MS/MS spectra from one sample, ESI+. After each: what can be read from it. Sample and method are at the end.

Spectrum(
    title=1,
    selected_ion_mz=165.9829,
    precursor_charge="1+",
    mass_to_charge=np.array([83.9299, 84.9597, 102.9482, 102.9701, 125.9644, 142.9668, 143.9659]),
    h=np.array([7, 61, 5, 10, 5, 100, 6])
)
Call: Reads as inorganic or metal-containing ion. RT 747 s.

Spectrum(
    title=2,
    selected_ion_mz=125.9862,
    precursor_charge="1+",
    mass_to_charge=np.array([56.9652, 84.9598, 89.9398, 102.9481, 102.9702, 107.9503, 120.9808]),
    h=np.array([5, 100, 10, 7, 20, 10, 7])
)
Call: Reads as inorganic or metal-containing ion. RT 745 s.

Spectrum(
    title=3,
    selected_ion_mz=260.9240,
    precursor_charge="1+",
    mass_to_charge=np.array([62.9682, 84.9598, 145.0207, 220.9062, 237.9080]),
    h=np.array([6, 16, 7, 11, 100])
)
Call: Reads as inorganic or metal-containing ion. A better scan would help confirm this. RT 741 s.

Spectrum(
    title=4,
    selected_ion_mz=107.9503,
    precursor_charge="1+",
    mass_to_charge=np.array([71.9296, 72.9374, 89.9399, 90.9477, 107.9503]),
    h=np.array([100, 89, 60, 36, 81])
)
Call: Reads as inorganic or metal-containing ion. RT 744 s.

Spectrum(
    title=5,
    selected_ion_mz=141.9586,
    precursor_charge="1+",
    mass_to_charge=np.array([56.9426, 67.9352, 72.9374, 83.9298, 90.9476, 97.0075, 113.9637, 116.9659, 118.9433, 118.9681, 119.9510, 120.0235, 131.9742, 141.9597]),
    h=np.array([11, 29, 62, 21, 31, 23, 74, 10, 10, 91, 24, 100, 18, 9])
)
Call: Reads as inorganic or metal-containing ion. RT 750 s.

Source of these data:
MS platform: Q Exactive
Method: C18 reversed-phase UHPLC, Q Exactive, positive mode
Run type: blank
Project: SEED - Rat Cecum
MassIVE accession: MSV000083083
